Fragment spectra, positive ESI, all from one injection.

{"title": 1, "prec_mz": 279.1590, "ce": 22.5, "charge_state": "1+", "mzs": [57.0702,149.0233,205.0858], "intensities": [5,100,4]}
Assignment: Ion C16H23O4+, likely [M+H]+ of C16H22O4; structure open. Class: Benzene and substituted derivatives. Observed at 1 s.
Ranked candidates for C16H22O4 [M+H]+: 44% Dibutyl phthalate, CCCCOC(=O)c1ccccc1C(=O)OCCCC; 7% Diisobutyl phthalate, CC(C)COC(=O)c1ccccc1C(=O)OCC(C)C; 6% Butyl isobutyl phthalate, CCCCOC(=O)c1ccccc1C(=O)OCC(C)C; 5% Octyl hydrogen phthalate, CCCCCCCCOC(=O)c1ccccc1C(=O)O; 38% not listed

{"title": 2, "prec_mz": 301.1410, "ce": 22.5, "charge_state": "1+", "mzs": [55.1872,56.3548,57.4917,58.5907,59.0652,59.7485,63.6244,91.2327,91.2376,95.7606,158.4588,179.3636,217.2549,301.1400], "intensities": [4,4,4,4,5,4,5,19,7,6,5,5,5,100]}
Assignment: Composition C16H22NaO4+; not identified further. This ion alone may not settle the call. Observed at 1 s.

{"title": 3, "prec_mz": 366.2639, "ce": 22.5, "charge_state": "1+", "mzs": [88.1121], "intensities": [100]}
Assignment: Ion formula probably C21H36NO4+. Observed at 1 s.
Ranked candidates for C21H32O4 [M+NH4]+: 19% CC(=O)C1(O)CCC2C3CCC4CC(O)CCC4(C)C3C(=O)CC21C; 81% not listed

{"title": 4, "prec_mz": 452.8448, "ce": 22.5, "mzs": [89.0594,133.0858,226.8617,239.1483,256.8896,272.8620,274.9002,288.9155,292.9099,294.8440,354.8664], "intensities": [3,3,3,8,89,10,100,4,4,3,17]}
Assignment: Reads as inorganic or metal-containing ion. Observed at 10 s.

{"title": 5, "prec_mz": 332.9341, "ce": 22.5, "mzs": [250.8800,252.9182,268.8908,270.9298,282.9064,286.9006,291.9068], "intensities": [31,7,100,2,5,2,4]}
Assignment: Reads as inorganic or metal-containing ion. Observed at 18 s.

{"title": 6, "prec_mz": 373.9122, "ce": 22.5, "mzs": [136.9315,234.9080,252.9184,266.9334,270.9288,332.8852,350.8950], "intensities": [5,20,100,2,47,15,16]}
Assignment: Reads as inorganic or metal-containing ion. Observed at 18 s.

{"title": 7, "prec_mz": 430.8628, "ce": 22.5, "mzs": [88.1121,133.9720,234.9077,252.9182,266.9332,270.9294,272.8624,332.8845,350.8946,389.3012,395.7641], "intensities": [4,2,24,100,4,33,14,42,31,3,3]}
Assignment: Reads as inorganic or metal-containing ion. Observed at 18 s.

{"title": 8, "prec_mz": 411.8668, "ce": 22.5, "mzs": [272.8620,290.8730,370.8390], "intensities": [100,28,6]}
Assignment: Reads as inorganic or metal-containing ion. Observed at 18 s.

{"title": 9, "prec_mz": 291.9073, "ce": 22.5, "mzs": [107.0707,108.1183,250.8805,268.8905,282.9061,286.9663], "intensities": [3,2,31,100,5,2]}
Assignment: Reads as inorganic or metal-containing ion. A better scan would help confirm this. Observed at 19 s.

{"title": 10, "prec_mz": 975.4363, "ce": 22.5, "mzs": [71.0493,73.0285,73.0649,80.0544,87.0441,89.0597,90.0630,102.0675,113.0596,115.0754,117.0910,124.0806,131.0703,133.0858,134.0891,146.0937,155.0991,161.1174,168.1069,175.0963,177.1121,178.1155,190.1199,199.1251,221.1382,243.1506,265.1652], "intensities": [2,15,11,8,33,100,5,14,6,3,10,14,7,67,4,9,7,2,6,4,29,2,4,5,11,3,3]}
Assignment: Fragments with one fitting formula: 89.0597 C4H9O2+, 87.0441 C4H7O2+, 73.0649 C4H9O+, 73.0285 C3H5O2+. Formula: undetermined. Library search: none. The spectrum may be mixed. Observed at 37 s.

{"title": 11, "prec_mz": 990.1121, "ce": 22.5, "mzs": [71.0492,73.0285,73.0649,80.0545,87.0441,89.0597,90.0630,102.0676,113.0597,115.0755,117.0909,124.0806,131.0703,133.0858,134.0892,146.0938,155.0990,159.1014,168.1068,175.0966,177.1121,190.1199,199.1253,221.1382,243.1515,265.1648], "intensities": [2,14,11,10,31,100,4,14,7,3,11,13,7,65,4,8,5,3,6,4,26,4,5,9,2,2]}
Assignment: Fragments with one fitting formula: 89.0597 C4H9O2+, 87.0441 C4H7O2+, 73.0649 C4H9O+, 73.0285 C3H5O2+. Formula: undetermined. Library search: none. The spectrum may be mixed. Observed at 38 s.

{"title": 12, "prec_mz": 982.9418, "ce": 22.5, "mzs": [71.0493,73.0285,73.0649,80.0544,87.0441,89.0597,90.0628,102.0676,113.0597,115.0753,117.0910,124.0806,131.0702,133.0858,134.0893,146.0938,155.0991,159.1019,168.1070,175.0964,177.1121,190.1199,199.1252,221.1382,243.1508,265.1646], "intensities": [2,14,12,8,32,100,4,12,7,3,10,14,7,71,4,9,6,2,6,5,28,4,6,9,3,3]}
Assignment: Fragments with one fitting formula: 89.0597 C4H9O2+, 87.0441 C4H7O2+, 73.0649 C4H9O+, 73.0285 C3H5O2+. Formula: undetermined. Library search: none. The spectrum may be mixed. Observed at 38 s.

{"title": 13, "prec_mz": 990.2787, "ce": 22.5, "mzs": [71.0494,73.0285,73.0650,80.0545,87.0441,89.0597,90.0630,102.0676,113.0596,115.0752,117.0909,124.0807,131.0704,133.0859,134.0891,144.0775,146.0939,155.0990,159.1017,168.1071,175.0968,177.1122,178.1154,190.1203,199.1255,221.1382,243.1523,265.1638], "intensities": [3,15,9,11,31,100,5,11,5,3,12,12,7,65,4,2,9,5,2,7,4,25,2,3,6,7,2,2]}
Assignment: Fragments with one fitting formula: 131.0704 C6H11O3+, 89.0597 C4H9O2+, 87.0441 C4H7O2+, 73.0650 C4H9O+, 73.0285 C3H5O2+. Formula: undetermined. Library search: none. The spectrum may be mixed. Observed at 38 s.

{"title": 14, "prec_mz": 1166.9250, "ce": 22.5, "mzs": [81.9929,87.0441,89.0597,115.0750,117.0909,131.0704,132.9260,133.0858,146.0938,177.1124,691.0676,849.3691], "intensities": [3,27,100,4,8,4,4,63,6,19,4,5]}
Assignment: Fragments with one fitting formula: 89.0597 C4H9O2+, 87.0441 C4H7O2+. Formula: undetermined. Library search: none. The spectrum may be mixed. Observed at 39 s.

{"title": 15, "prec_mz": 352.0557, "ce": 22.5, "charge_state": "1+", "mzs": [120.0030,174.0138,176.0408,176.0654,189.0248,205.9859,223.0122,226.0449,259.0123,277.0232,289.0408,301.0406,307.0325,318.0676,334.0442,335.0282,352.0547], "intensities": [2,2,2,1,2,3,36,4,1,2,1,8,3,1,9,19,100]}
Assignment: Neutral losses: NH3 to 335.0282, H2O to 334.0442, C5H7NO3 to 223.0122. Formula: undetermined. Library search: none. Observed at 40 s.

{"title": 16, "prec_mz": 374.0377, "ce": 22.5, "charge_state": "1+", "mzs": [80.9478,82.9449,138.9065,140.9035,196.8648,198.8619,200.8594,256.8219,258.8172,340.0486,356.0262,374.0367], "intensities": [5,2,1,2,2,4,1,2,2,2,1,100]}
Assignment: Reads as inorganic or metal-containing ion. Observed at 40 s.

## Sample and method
Species: Homo sapiens
MS platform: Thermo Q Exactive Orbitrap
Time: 24 h
Strain: HepG2
Method: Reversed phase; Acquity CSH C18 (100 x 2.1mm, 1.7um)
Material: HepG2 cells
Treatment: desaturase inhibitor
Run details: variable: SDC_i
Study: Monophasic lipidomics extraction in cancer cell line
